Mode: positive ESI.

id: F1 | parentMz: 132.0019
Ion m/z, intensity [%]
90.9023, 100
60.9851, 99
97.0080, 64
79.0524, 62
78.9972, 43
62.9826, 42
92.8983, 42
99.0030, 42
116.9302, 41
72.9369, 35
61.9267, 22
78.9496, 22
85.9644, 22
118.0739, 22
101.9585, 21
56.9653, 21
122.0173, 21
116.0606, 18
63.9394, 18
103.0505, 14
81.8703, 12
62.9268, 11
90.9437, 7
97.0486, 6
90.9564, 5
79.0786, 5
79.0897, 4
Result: Reads as inorganic or metal-containing ion. This scan alone may not settle the call. Retention 0.3 min.

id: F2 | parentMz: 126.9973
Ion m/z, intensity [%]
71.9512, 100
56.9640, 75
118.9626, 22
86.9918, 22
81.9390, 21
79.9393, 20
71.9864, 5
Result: Reads as inorganic or metal-containing ion. Retention 1.6 min.

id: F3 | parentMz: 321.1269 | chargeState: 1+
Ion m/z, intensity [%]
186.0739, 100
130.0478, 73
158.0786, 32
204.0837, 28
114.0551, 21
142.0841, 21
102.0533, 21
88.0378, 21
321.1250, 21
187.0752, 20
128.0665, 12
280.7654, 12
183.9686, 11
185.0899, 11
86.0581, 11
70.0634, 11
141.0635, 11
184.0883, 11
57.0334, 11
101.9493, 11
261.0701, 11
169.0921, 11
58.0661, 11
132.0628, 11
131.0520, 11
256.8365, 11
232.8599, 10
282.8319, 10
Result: Likely formula C12H20N2O8 ([M+H]+, ion C12H21N2O8+). Retention 1.5 min.

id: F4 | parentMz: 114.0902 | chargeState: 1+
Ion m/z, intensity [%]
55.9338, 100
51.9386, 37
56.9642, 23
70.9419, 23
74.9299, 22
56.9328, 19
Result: Reads as inorganic or metal-containing ion. Retention 1.3 min.

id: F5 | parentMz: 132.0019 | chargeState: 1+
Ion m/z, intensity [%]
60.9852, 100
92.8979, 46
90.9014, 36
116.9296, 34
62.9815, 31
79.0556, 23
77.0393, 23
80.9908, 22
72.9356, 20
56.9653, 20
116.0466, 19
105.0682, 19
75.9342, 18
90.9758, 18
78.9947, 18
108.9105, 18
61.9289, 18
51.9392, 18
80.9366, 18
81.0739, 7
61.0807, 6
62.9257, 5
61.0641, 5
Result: Reads as inorganic or metal-containing ion. This scan alone may not settle the call. Retention 0.7 min.

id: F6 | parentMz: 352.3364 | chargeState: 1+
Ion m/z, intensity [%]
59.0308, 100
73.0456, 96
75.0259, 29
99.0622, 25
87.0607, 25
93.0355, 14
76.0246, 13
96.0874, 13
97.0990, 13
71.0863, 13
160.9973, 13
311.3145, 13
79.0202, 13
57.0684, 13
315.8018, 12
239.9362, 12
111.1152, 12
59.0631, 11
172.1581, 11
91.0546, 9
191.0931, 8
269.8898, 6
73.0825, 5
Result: Small ions: 111.1152 C8H15+, 57.0684 C4H9+. No formula scored well. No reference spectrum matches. Retention 0.1 min.

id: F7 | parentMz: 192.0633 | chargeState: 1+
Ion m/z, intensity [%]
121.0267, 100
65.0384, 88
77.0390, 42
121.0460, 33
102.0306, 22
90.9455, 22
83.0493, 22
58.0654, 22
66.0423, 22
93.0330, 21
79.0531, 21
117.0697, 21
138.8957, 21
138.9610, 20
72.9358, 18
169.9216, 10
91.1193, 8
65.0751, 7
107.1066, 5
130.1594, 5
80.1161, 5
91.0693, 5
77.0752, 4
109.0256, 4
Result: Tentative composition C10H10NO3+. Retention 1.3 min.
Fragment ions: 65.0384 C5H5+ loss of C5H5NO3 | 77.0390 C6H5+ loss of C4H5NO3 | 79.0531 C6H7+ loss of C4H3NO3 | 83.0493 C5H7O+ loss of C5H3NO2 | 93.0330 C6H5O+ loss of C4H5NO2 | 117.0697 C9H9+ loss of CHNO3 | 121.0267 C7H5O2+ loss of C3H5NO

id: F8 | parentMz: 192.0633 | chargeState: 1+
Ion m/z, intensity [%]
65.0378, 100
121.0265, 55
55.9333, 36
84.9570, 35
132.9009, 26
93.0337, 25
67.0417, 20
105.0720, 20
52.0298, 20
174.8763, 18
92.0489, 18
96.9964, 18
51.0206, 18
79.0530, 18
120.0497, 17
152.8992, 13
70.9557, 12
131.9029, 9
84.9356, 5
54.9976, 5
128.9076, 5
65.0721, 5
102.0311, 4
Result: Likely formula C10H9NO3 ([M+H]+, ion C10H10NO3+). This scan alone may not settle the call. Retention 0.9 min.
Fragment ions: 65.0378 C5H5+ loss of C5H5NO3 | 79.0530 C6H7+ loss of C4H3NO3 | 92.0489 C6H6N+ loss of C4H4O3 | 93.0337 C6H5O+ loss of C4H5NO2 | 121.0265 C7H5O2+ loss of C3H5NO

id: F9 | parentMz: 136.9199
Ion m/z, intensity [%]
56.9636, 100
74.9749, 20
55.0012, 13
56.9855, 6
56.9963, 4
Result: Reads as inorganic or metal-containing ion. This scan alone may not settle the call. Retention 1.5 min.

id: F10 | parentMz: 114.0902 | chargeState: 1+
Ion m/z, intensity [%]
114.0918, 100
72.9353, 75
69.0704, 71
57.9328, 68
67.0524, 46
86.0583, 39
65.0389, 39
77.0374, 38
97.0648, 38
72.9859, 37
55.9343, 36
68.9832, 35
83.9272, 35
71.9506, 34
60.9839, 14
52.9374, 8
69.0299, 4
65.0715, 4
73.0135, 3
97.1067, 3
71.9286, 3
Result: Likely formula C6H11NO ([M+H]+, ion C6H12NO+). Much of the strong signal is not assigned to this ion. Retention 0.7 min.

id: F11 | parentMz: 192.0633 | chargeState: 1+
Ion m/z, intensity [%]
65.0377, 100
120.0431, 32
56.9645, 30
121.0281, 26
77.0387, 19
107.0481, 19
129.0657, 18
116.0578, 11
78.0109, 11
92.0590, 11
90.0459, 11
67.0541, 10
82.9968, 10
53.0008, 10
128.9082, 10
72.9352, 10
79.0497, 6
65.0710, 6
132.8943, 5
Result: Likely formula C10H9NO3 ([M+H]+, ion C10H10NO3+). Retention 0.4 min.
Fragment ions: 53.0008 C3HO+ loss of C7H9NO2 | 65.0377 C5H5+ loss of C5H5NO3 | 67.0541 C5H7+ loss of C5H3NO3 | 77.0387 C6H5+ loss of C4H5NO3 | 90.0459 C7H6+• | 107.0481 C7H7O+ loss of C3H3NO2 | 120.0431 C7H6NO+ loss of C3H4O2 | 121.0281 C7H5O2+ loss of C3H5NO

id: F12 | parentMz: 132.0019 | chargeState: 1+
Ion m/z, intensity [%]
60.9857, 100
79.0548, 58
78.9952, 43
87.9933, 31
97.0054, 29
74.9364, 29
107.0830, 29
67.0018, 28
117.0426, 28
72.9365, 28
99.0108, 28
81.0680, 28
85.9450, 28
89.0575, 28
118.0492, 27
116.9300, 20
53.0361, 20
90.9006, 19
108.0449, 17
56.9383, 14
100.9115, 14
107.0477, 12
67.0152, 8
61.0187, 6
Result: Reads as inorganic or metal-containing ion. This scan alone may not settle the call. Retention 1.4 min.

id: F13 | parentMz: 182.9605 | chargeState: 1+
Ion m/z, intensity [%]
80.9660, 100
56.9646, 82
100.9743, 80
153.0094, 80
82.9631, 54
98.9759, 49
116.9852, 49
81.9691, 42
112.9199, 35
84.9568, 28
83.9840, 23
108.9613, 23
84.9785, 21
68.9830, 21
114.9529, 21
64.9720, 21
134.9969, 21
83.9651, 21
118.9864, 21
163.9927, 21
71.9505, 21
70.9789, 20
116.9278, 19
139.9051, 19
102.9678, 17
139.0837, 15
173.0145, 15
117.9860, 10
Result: Reads as inorganic or metal-containing ion. This scan alone may not settle the call. Retention 1.8 min.

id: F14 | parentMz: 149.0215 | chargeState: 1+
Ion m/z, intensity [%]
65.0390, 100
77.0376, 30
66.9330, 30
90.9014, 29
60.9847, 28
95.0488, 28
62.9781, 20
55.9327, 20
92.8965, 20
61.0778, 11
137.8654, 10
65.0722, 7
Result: Tentative composition C8H5O3+. This scan alone may not settle the call. Much of the strong signal is not assigned to this ion. Retention 0.5 min.

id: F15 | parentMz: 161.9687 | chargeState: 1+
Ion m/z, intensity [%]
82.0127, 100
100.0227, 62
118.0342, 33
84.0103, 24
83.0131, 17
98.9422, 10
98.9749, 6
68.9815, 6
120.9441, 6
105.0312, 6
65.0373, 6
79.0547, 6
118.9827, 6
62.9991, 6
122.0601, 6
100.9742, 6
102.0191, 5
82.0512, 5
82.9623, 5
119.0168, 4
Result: Precursor loses SO3 to 82.0127. No formula scored well. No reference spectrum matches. Retention 1.4 min.

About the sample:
Species: Brachypodium distachyon
Instrument: 6520 Quadrupole Time-of-Flight LC/MS
Study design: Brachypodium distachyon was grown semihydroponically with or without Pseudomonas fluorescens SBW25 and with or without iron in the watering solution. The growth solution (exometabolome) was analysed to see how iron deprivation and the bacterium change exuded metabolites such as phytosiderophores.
Strain: Bd21 and SBW25
Material: plant growth solution
Title: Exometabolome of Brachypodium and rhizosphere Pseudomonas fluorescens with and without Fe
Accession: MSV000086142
